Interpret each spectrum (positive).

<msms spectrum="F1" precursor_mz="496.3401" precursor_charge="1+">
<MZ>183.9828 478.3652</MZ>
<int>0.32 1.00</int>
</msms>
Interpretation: Ion formula probably C24H51NO7P+. A better scan would help confirm this. Some main peaks are unassigned, so the spectrum may be mixed. It comes off at 89.3 min. Energy setting: 35.

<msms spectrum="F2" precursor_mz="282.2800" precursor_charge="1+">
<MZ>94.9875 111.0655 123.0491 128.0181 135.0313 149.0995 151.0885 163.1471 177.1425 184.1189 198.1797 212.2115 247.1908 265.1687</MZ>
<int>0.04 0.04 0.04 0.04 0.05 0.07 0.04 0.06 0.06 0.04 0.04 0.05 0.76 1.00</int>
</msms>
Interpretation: Ion formula probably C18H36NO+. A better scan would help confirm this. Some main peaks are unassigned, so the spectrum may be mixed. It comes off at 89.4 min. Energy setting: 35.

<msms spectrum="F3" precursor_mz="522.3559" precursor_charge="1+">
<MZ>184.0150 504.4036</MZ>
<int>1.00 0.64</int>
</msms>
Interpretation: The ion is C26H53NO7P+. A better scan would help confirm this. Estimated probability 0.90. It comes off at 89.6 min. Energy setting: 35.
Annotated peaks: 184.0150: C7H7NO3P+

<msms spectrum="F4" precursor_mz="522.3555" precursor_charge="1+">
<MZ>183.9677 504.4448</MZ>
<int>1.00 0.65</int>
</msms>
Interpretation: The ion is C26H53NO7P+. A better scan would help confirm this. Some main peaks are unassigned, so the spectrum may be mixed. It comes off at 89.6 min. Energy setting: 35.

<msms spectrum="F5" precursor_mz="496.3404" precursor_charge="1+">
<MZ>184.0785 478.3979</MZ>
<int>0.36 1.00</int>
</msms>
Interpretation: Ion formula probably C24H51NO7P+. Some main peaks are unassigned, so the spectrum may be mixed. It comes off at 89.6 min. Energy setting: 35.

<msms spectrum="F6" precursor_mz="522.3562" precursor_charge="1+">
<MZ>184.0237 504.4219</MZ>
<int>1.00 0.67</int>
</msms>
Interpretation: The ion is C26H53NO7P+. A better scan would help confirm this. It comes off at 89.7 min. Energy setting: 35.

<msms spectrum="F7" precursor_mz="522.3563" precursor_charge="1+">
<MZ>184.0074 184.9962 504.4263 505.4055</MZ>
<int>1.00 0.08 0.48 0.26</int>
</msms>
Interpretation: Ion formula probably C26H53NO7P+. It comes off at 89.8 min. Energy setting: 35.

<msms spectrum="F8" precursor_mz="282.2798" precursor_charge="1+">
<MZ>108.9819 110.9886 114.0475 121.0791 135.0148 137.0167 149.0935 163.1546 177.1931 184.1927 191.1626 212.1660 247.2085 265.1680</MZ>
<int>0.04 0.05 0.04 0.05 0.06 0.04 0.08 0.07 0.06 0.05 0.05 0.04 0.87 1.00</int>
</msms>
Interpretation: Ion formula probably C18H36NO+. A better scan would help confirm this. Some main peaks are unassigned, so the spectrum may be mixed. It comes off at 89.9 min. Energy setting: 35.

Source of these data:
Listed for the study as a whole: Petroselinum crispum, blank sample
Instrument: LTQ-FT (Thermo Fisher Scientific)
Sample: organism: Petroselinum crispum; treatment: cultivation shelf grown, 34S labeled; cultivar: Paramount
Study: LC-MS analysis of parsley
